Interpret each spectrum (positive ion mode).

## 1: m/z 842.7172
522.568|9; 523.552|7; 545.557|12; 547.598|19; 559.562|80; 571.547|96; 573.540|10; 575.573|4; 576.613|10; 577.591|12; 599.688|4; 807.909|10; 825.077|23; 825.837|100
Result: Ion formula probably C53H96NO6+. This scan alone may not settle the call. Observed at 26.4 min.

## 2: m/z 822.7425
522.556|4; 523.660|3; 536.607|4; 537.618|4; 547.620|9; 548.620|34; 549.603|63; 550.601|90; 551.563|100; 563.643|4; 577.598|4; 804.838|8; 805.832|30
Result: The ion is C51H98NO6+. Likely class: Glycerolipids. What was isolated is the M+2 isotope of that ion. Observed at 27.4 min.

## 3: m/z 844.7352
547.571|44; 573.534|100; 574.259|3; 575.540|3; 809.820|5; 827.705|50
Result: Ion formula probably C53H98NO6+. This scan alone may not settle the call. Observed at 26.9 min.

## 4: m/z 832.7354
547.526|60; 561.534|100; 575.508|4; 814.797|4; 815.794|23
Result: Ion formula probably C52H98NO6+. This scan alone may not settle the call. Observed at 27.0 min.

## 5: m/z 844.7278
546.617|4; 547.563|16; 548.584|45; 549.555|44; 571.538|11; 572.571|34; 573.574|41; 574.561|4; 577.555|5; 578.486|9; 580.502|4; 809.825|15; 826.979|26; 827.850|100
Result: Ion formula probably C53H96NO6+. What was isolated is the M+2 isotope of that ion. Observed at 26.5 min.

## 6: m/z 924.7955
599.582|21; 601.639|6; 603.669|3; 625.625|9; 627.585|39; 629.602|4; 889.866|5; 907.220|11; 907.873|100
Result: The ion is C59H106NO6+. This scan alone may not settle the call. Much of the strong signal is not assigned to this ion. Observed at 27.6 min.

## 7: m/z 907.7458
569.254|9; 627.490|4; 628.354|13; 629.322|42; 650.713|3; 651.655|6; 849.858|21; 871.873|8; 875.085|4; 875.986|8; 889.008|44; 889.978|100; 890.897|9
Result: Ion formula probably C57H99N2O6+. Another ion of the same compound would help confirm this. Much of the strong signal is not assigned to this ion. Observed at 26.3 min.

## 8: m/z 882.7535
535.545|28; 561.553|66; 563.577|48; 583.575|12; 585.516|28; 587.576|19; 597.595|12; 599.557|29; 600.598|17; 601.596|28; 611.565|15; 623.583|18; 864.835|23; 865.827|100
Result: Ion formula probably C56H100NO6+. Observed at 27.1 min.

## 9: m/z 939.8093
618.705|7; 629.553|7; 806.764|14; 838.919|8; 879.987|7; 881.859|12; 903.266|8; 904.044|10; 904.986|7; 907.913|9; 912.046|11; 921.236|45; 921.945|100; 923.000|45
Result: Ion formula probably C59H107N2O6+. Another ion of the same compound would help confirm this. Observed at 27.5 min.

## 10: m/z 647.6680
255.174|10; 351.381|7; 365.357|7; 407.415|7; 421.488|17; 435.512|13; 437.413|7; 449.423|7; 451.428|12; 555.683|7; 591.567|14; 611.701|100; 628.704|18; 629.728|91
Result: Ion formula probably C44H87O2+. This scan alone may not settle the call. Much of the strong signal is not assigned to this ion. Observed at 26.9 min.

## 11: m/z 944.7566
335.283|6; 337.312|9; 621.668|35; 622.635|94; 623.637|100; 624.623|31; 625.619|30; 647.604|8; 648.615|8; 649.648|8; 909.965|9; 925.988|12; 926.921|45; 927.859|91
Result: Ion formula probably C61H100NO6+. What was isolated is the M+2 isotope of that ion. Observed at 26.3 min.

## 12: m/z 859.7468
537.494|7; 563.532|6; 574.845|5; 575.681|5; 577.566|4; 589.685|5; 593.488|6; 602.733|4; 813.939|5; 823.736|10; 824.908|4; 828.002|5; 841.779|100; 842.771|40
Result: Ion formula probably C53H99N2O6+. Another ion of the same compound would help confirm this. Observed at 27.0 min.

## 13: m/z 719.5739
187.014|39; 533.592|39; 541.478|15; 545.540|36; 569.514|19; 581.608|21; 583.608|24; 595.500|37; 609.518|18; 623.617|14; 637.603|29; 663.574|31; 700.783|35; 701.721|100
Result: The ion is C51H75O2+. This scan alone may not settle the call. Much of the strong signal is not assigned to this ion. Observed at 26.4 min.

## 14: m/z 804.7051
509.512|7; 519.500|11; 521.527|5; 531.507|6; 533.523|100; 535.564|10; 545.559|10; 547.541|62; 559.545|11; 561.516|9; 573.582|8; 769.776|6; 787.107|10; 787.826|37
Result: Ion formula probably C50H94NO6+. This scan alone may not settle the call. Much of the strong signal is not assigned to this ion. Observed at 26.7 min.

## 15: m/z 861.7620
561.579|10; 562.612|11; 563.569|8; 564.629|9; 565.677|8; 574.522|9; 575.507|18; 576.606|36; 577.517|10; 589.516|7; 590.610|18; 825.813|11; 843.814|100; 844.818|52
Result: Ion formula probably C53H101N2O6+. Another ion of the same compound would help confirm this. Observed at 27.4 min.

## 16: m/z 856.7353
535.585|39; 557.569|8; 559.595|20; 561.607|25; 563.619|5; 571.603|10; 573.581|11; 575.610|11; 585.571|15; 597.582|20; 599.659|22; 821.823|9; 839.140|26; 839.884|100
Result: Ion formula probably C54H98NO6+. Observed at 26.9 min.

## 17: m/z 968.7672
269.238|4; 287.189|3; 361.296|12 (C23H39NO2+•); 647.575|100 (C45H75O2+); 649.576|7 (C41H77O5+); 951.266|5; 951.877|26
Result: The ion is C63H102NO6+. Likely class: Glycerolipids. Observed at 26.6 min.

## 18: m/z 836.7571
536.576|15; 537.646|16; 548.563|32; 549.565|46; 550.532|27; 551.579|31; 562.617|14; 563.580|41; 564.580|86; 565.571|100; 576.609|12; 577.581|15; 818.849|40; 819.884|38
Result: Ion formula probably C52H100NO6+. What was isolated is the M+2 isotope of that ion. Observed at 27.6 min.

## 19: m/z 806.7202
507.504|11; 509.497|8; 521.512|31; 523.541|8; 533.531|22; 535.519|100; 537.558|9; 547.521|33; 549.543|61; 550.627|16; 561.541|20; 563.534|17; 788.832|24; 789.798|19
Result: Ion formula probably C50H96NO6+. Observed at 27.3 min.

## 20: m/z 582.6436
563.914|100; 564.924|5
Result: Reads as inorganic or metal-containing ion. This scan alone may not settle the call. Observed at 26.6 min.

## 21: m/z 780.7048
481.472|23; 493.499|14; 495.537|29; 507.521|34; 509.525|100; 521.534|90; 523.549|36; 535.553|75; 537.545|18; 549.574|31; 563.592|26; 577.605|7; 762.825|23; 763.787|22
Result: Ion formula probably C48H94NO6+. Observed at 27.1 min.

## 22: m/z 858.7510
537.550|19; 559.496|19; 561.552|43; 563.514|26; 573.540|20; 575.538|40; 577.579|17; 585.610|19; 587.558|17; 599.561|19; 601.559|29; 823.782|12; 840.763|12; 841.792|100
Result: Ion formula probably C54H100NO6+. Observed at 27.4 min.

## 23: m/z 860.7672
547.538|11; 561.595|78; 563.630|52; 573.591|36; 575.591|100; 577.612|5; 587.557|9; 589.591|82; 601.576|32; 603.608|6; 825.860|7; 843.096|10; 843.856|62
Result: Ion formula probably C54H102NO6+. This scan alone may not settle the call. Observed at 27.6 min.

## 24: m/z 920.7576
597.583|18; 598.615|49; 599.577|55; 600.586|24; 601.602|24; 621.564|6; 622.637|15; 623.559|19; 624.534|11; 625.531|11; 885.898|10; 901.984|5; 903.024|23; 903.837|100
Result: Ion formula probably C59H100NO6+. What was isolated is the M+2 isotope of that ion. Observed at 26.5 min.

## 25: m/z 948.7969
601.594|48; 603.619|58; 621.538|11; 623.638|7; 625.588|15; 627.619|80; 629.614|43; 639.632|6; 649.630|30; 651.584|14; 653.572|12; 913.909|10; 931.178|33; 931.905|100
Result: Ion formula probably C61H106NO6+. Observed at 27.6 min.

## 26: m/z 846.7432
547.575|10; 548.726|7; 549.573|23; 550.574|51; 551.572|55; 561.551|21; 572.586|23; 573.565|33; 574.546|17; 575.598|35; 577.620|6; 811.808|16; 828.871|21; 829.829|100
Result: Ion formula probably C53H98NO6+. What was isolated is the M+2 isotope of that ion. Observed at 27.1 min.

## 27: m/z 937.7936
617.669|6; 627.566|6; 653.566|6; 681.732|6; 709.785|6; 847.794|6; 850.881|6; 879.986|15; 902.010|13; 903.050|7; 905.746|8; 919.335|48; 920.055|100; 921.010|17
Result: The ion is C59H105N2O6+. Another ion of the same compound would help confirm this. Observed at 27.1 min.

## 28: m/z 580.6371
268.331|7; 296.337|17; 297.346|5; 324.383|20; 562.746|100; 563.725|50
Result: Reads as inorganic or metal-containing ion. Observed at 27.0 min.

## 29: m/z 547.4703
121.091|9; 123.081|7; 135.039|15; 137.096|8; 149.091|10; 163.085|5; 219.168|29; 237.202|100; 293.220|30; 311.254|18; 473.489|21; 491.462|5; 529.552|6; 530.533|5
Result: The ion is C35H63O4+. This scan alone may not settle the call. Much of the strong signal is not assigned to this ion. Observed at 26.8 min.

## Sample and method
Source given for the study: soil microbial community
Acquired on: LTQ Orbitrap Velos Pro
Study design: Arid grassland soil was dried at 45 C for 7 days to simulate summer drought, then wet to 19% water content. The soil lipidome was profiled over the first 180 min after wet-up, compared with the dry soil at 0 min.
Preparation in this study: Soil extracted with MPLEx (chloroform/methanol/water); lipid layer analysed by reversed-phase LC-MS/MS (CSH C18, 34 min gradient) on an LTQ Orbitrap Velos Pro, positive mode, HCD and CID.
Time: 180 min after wet-up
Material: arid grassland soil
Method: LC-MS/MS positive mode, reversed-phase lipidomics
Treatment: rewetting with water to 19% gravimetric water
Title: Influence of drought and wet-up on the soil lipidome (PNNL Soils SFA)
